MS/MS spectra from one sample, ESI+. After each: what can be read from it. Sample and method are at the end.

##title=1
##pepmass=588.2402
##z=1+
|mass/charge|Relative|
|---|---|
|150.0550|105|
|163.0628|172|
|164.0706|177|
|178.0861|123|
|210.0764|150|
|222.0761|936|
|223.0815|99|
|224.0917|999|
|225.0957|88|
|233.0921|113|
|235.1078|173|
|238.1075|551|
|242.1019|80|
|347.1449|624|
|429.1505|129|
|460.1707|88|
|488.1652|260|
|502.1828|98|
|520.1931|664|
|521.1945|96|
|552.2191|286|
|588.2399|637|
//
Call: Mass differences fit 2 H2O to 552.2191. Formula: undetermined. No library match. tR 2.7 min.

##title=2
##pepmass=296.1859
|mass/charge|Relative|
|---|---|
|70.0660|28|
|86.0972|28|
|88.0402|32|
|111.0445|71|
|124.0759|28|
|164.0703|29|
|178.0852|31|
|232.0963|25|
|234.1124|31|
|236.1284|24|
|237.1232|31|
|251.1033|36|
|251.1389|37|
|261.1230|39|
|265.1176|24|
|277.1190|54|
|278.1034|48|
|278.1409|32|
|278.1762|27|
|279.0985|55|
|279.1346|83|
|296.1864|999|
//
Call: The ion is C16H26NO4+. A better scan would help confirm this. tR 2.7 min.

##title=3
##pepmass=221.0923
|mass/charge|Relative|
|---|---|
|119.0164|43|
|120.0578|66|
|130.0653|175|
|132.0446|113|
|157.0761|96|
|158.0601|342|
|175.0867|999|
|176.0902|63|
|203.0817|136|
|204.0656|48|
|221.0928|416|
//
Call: Tentatively Oxindolylalanine, NC(CC1C(=O)Nc2ccccc21)C(=O)O (C11H12N2O3, [M+H]+). tR 2.7 min.
Structure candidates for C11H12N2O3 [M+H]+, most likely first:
  Oxindolylalanine, NC(CC1C(=O)Nc2ccccc21)C(=O)O 0.62
  O=C(O)C1CC2c3ccccc3NOC2N1 0.04
  2-(3-amino-2-oxo-3,4-dihydro-1H-quinolin-4-yl)acetic acid, NC1C(=O)Nc2ccccc2C1CC(=O)O 0.04
  O=C(O)C1CC2(O)c3ccccc3NC2N1 0.03
  none of these 0.27
Annotated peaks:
  130.0653 C9H8N+ (C2H5NO3 lost)
  132.0446 C8H6NO+ (C3H7NO2 lost)
  157.0761 C10H9N2+ (CH2O2 + H2O lost)
  158.0601 C10H8NO+ (CH5NO2 lost)
  175.0867 C10H11N2O+ (CH2O2 lost)
  203.0817 C11H11N2O2+ (H2O lost)
  204.0656 C11H10NO3+ (NH3 lost)
  221.0928 C11H13N2O3+ (precursor)

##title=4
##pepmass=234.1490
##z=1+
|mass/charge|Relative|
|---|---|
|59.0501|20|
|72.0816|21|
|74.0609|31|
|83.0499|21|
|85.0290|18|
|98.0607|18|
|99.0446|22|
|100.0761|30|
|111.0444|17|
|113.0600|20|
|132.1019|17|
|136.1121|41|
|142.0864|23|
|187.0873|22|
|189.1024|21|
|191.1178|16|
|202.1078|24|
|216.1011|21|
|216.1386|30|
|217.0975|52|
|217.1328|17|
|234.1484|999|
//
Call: The ion is C14H20NO2+. A better scan would help confirm this. tR 2.7 min.
Annotated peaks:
  59.0501 C3H7O+ (C11H13NO lost)
  72.0816 C4H10N+ (C10H10O2 lost)
  74.0609 C3H8NO+ (C11H12O lost)
  83.0499 C5H7O+ (C9H13NO lost)
  85.0290 C4H5O2+ (C10H15N lost)
  98.0607 C5H8NO+ (C9H12O lost)
  99.0446 C5H7O2+ (C9H13N lost)
  100.0761 C5H10NO+ (C9H10O lost)
  111.0444 C6H7O2+ (C8H13N lost)
  113.0600 C6H9O2+ (C8H11N lost)
  132.1019 C6H14NO2+ (C8H6 lost)
  136.1121 C9H14N+ (C5H6O2 lost)
  142.0864 C7H12NO2+ (C7H8 lost)
  216.1386 C14H18NO+ (H2O lost)
  234.1484 C14H20NO2+ (precursor)

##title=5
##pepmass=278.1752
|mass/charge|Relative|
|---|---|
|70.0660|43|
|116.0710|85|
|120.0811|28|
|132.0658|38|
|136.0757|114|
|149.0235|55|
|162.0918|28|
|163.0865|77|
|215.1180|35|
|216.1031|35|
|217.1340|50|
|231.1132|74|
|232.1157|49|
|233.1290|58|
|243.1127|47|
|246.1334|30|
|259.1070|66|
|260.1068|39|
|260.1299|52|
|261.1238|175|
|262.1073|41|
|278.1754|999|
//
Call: Likely formula C16H23NO3 ([M+H]+, ion C16H24NO3+). tR 2.7 min.

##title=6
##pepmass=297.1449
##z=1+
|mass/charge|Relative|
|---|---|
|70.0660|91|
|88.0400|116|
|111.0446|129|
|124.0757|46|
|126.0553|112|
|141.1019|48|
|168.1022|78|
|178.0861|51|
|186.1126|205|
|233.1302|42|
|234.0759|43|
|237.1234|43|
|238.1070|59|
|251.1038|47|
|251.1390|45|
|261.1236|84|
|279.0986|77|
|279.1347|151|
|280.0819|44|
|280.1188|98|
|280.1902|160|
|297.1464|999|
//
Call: Likely formula C14H20N2O5 ([M+H]+, ion C14H21N2O5+). tR 2.8 min.
Annotated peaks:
  70.0660 C4H8N+
  88.0400 C3H6NO2+
  111.0446 C6H7O2+ (C8H14N2O3 lost)
  124.0757 C7H10NO+ (C7H11NO4 lost)
  126.0553 C6H8NO2+ (C8H13NO3 lost)
  141.1019 C7H13N2O+ (C7H8O4 lost)
  168.1022 C9H14NO2+ (C5H7NO3 lost)
  178.0861 C10H12NO2+ (C4H9NO3 lost)
  186.1126 C9H16NO3+ (C5H5NO2 lost)
  234.0759 C12H12NO4+ (C2H9NO lost)
  237.1234 C12H17N2O3+ (C2H4O2 lost)
  251.1038 C12H15N2O4+ (C2H6O lost)
  251.1390 C13H19N2O3+ (CH2O2 lost)
  261.1236 C14H17N2O3+ (2 H2O lost)
  279.1347 C14H19N2O4+ (H2O lost)
  280.1188 C14H18NO5+ (NH3 lost)
  297.1464 C14H21N2O5+ (precursor)

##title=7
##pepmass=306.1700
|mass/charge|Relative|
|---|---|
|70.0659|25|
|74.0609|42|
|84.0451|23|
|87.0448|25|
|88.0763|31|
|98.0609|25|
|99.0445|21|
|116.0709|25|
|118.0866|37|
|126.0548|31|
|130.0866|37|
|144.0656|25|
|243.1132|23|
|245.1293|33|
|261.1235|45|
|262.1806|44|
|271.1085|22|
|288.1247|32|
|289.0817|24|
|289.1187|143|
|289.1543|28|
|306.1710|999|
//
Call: Ion formula probably C17H24NO4+. A better scan would help confirm this. tR 2.8 min.
Structure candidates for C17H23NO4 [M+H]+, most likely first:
  stemoninoamide, CCC1C2C(CCCN3C(=O)CCC23)OC12C=C(C)C(=O)O2 0.04
  CCC(CNC(=O)C1CCC1C(=O)O)Oc1ccccc1C 0.03
  CCC(CNC(=O)C1CCC1C(=O)O)Oc1cccc(C)c1 0.03
  none of these 0.90
Annotated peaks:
  70.0659 C4H8N+
  74.0609 C3H8NO+
  84.0451 C4H6NO+
  87.0448 C4H7O2+
  88.0763 C4H10NO+
  98.0609 C5H8NO+
  99.0445 C5H7O2+
  116.0709 C5H10NO2+ (C12H14O2 lost)
  118.0866 C5H12NO2+ (C12H12O2 lost)
  126.0548 C6H8NO2+ (C11H16O2 lost)
  130.0866 C6H12NO2+ (C11H12O2 lost)
  144.0656 C6H10NO3+ (C11H14O lost)
  262.1806 C16H24NO2+ (CO2 lost)
  306.1710 C17H24NO4+ (precursor)

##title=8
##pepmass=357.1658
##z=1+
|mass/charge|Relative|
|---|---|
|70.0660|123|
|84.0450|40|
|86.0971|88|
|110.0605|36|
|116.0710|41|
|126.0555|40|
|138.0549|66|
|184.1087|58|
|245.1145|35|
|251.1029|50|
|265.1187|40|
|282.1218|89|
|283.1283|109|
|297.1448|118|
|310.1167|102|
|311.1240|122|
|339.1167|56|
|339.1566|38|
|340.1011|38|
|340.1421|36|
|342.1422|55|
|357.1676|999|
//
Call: Ion formula probably C16H25N2O7+. tR 2.8 min.
Annotated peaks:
  70.0660 C4H8N+
  84.0450 C4H6NO+
  86.0971 C5H12N+
  110.0605 C6H8NO+
  116.0710 C5H10NO2+
  126.0555 C6H8NO2+
  138.0549 C7H8NO2+
  245.1145 C10H17N2O5+ (C6H8O2 lost)
  251.1029 C12H15N2O4+ (C4H10O3 lost)
  265.1187 C13H17N2O4+ (C3H8O3 lost)
  282.1218 C13H18N2O5+•
  297.1448 C14H21N2O5+ (C2H4O2 lost)
  310.1167 C14H18N2O6+•
  311.1240 C14H19N2O6+ (C2H6O lost)
  339.1566 C16H23N2O6+ (H2O lost)
  342.1422 C15H22N2O7+•
  357.1676 C16H25N2O7+ (precursor)

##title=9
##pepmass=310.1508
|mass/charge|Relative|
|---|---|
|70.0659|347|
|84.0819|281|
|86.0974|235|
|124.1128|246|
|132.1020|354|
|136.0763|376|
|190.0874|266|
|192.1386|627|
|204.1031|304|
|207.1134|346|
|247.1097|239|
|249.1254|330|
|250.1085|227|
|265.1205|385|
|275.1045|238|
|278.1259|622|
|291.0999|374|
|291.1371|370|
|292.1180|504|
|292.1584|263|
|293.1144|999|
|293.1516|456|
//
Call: Mass differences fit CH4O to 278.1259. Low-mass fragments fit 132.1020 C6H14NO2+, 70.0659 C4H8N+. Often a marker: 70.0659 (proline immonium); isomers are possible. Formula: undetermined. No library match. tR 2.8 min.

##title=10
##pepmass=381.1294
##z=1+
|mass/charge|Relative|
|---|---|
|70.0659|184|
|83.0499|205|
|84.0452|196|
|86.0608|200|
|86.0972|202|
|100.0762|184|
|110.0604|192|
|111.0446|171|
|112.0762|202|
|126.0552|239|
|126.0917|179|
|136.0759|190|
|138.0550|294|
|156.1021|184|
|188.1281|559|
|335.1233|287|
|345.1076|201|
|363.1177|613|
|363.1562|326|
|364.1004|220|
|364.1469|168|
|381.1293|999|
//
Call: Low-mass fragments fit 156.1021 C8H14NO2+, 138.0550 C7H8NO2+, 136.0759 C8H10NO+, 126.0917 C7H12NO+, 126.0552 C6H8NO2+, 112.0762 C6H10NO+, 111.0446 C6H7O2+, 110.0604 C6H8NO+, 100.0762 C5H10NO+, 86.0972 C5H12N+, 86.0608 C4H8NO+, 84.0452 C4H6NO+, 83.0499 C5H7O+, 70.0659 C4H8N+. Often a marker: 136.0759 (tyrosine immonium), 86.0972 (leucine or isoleucine immonium), 84.0452 (glutamate or glutamine fragment); isomers are possible. Formula: undetermined. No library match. tR 2.8 min.

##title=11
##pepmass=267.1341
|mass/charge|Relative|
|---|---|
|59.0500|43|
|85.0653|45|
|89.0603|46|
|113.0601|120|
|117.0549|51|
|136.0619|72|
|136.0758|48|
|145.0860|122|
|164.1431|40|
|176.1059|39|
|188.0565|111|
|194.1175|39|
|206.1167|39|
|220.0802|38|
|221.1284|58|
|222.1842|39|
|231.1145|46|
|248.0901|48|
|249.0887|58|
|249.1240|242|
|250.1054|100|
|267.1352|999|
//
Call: Likely formula C13H18N2O4 ([M+H]+, ion C13H19N2O4+). tR 2.8 min.
Annotated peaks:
  59.0500 C3H7O+
  85.0653 C5H9O+ (C8H10N2O3 lost)
  89.0603 C4H9O2+ (C9H10N2O2 lost)
  113.0601 C6H9O2+ (C7H10N2O2 lost)
  117.0549 C5H9O3+ (C8H10N2O lost)
  136.0758 C8H10NO+ (C5H9NO3 lost)
  145.0860 C7H13O3+ (C6H6N2O lost)
  164.1431 C11H18N+ (C2HNO4 lost)
  194.1175 C11H16NO2+ (C2H3NO2 lost)
  221.1284 C12H17N2O2+ (CH2O2 lost)
  231.1145 C13H15N2O2+ (2 H2O lost)
  249.1240 C13H17N2O3+ (H2O lost)
  267.1352 C13H19N2O4+ (precursor)

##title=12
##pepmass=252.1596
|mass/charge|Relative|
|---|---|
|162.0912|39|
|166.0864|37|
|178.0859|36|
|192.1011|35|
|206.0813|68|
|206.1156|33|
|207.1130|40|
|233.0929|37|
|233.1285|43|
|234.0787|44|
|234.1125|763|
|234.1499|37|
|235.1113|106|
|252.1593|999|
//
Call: Ion formula probably C14H22NO3+. tR 2.8 min.

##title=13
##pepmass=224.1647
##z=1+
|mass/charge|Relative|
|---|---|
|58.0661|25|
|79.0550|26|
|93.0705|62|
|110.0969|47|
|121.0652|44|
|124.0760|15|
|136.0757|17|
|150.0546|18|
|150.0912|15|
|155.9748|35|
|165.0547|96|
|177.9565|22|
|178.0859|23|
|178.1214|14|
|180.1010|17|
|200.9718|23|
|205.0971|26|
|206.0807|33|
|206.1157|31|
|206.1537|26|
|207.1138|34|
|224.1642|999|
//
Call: Ion formula probably C13H22NO2+. tR 2.8 min.

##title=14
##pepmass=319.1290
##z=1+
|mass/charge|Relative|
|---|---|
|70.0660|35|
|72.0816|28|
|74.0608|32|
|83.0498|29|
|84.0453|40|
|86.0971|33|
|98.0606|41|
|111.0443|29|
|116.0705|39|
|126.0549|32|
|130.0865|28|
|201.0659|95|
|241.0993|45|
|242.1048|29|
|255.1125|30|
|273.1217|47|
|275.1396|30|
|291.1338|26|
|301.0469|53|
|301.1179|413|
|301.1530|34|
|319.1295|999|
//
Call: Ion formula probably C16H19N2O5+. tR 2.8 min.

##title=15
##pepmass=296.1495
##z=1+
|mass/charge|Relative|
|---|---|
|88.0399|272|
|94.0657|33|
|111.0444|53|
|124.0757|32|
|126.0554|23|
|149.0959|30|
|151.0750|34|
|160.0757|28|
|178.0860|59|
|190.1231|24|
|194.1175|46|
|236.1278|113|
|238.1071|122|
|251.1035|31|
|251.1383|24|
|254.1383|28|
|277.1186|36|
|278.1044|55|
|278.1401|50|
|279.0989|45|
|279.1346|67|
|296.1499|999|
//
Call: Ion formula probably C15H22NO5+. tR 2.8 min.
Annotated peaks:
  88.0399 C3H6NO2+
  94.0657 C6H8N+
  111.0444 C6H7O2+ (C9H15NO3 lost)
  124.0757 C7H10NO+ (C8H12O4 lost)
  126.0554 C6H8NO2+ (C9H14O3 lost)
  149.0959 C10H13O+ (C5H9NO4 lost)
  151.0750 C9H11O2+ (C6H11NO3 lost)
  160.0757 C10H10NO+ (C5H12O4 lost)
  178.0860 C10H12NO2+ (C5H10O3 lost)
  190.1231 C12H16NO+ (C3H6O4 lost)
  194.1175 C11H16NO2+ (C4H6O3 lost)
  278.1401 C15H20NO4+ (H2O lost)
  296.1499 C15H22NO5+ (precursor)

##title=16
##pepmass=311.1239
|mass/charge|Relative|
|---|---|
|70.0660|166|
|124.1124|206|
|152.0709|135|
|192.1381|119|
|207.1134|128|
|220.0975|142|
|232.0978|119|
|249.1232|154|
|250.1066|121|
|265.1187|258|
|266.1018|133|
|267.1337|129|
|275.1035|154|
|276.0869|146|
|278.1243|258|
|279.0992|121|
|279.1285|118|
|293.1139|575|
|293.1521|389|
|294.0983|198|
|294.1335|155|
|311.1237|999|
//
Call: [M+H]+ of C14H18N2O6, probably NC(=O)CCC(NC(Cc1ccc(O)cc1)C(=O)O)C(=O)O. tR 2.8 min.
Structure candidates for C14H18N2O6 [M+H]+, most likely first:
  NC(=O)CCC(NC(Cc1ccc(O)cc1)C(=O)O)C(=O)O 0.75
  Glutamyltyrosine, NC(CCC(=O)NC(Cc1ccc(O)cc1)C(=O)O)C(=O)O 0.04
  none of these 0.21
Annotated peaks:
  70.0660 C4H8N+
  124.1124 C8H14N+ (C6H5NO6 lost)
  152.0709 C8H10NO2+ (C6H9NO4 lost)
  192.1381 C12H18NO+ (C2HNO5 lost)
  207.1134 C11H15N2O2+ (C3H4O4 lost)
  220.0975 C12H14NO3+ (C2H5NO3 lost)
  232.0978 C13H14NO3+ (CH5NO3 lost)
  249.1232 C13H17N2O3+ (CH2O3 lost)
  265.1187 C13H17N2O4+ (CH2O2 lost)
  275.1035 C14H15N2O4+ (2 H2O lost)
  276.0869 C14H14NO5+ (H2O + NH3 lost)
  279.0992 C13H15N2O5+ (CH4O lost)
  293.1139 C14H17N2O5+ (H2O lost)
  294.0983 C14H16NO6+ (NH3 lost)
  311.1237 C14H19N2O6+ (precursor)

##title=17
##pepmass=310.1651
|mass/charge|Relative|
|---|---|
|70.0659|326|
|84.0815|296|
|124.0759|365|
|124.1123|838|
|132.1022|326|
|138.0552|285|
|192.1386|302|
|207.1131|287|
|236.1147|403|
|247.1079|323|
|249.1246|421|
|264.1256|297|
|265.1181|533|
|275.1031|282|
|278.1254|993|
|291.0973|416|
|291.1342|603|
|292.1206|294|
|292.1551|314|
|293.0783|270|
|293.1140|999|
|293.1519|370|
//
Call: Ion formula probably C16H24NO5+. A better scan would help confirm this. tR 2.8 min.

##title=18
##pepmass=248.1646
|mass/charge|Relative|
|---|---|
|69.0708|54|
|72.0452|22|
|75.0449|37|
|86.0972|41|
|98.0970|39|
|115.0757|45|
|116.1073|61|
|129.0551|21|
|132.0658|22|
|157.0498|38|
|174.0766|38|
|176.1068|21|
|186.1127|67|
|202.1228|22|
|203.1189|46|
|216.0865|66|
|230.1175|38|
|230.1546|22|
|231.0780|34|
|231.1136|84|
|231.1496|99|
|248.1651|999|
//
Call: Ion formula probably C15H22NO2+. tR 2.8 min.

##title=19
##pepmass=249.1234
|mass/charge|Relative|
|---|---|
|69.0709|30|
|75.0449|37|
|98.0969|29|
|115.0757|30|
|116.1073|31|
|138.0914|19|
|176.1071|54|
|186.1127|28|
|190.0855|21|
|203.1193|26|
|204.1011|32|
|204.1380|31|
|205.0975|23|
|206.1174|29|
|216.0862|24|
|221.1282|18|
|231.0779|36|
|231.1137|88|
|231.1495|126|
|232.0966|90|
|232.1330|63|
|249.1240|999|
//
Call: Ion formula probably C13H17N2O3+. tR 2.8 min.
Annotated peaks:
  69.0709 C5H9+ (C8H8N2O3 lost)
  75.0449 C3H7O2+ (C10H10N2O lost)
  98.0969 C6H12N+ (C7H5NO3 lost)
  115.0757 C6H11O2+ (C7H6N2O lost)
  138.0914 C8H12NO+ (C5H5NO2 lost)
  176.1071 C11H14NO+ (C2H3NO2 lost)
  203.1193 C12H15N2O+ (CH2O2 lost)
  205.0975 C11H13N2O2+ (C2H4O lost)
  206.1174 C12H16NO2+ (HNCO lost)
  221.1282 C12H17N2O2+ (CO lost)
  231.1137 C13H15N2O2+ (H2O lost)
  249.1240 C13H17N2O3+ (precursor)

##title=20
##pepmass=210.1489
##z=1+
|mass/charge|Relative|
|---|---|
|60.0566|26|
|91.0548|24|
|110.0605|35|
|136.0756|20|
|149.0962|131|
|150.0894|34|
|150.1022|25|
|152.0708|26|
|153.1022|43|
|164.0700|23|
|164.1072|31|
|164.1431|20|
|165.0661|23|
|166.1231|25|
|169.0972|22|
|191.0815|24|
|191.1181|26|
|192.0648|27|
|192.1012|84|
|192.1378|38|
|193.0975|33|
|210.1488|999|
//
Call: Likely formula C12H19NO2 ([M+H]+, ion C12H20NO2+). tR 2.8 min.
Annotated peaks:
  91.0548 C7H7+ (C5H13NO2 lost)
  110.0605 C6H8NO+ (C6H12O lost)
  136.0756 C8H10NO+ (C4H10O lost)
  149.0962 C10H13O+ (C2H7NO lost)
  152.0708 C8H10NO2+ (C4H10 lost)
  164.1072 C10H14NO+ (C2H6O lost)
  164.1431 C11H18N+ (CH2O2 lost)
  166.1231 C10H16NO+ (C2H4O lost)
  210.1488 C12H20NO2+ (precursor)

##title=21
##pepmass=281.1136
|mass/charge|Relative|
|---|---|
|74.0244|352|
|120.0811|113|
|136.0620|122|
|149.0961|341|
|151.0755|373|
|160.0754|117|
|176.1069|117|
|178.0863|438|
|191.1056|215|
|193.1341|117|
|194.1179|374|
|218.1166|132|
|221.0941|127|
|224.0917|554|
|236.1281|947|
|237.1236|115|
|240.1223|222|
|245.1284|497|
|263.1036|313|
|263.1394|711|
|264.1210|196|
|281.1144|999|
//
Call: Likely formula C13H16N2O5 ([M+H]+, ion C13H17N2O5+). tR 2.9 min.

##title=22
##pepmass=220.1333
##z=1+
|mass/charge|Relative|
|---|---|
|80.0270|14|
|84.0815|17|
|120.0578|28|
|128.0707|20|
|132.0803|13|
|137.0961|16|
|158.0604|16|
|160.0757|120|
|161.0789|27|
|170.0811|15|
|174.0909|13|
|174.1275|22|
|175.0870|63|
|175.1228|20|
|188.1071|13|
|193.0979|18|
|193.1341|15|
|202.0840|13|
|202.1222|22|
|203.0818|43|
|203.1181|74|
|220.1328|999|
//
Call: Likely formula C13H17NO2 ([M+H]+, ion C13H18NO2+). tR 2.9 min.

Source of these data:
Listed for the study as a whole: Synechococcus, environmental samples
MS platform: Q Exactive
Method: Neg mode, MS1
Material: marine DOM
Title: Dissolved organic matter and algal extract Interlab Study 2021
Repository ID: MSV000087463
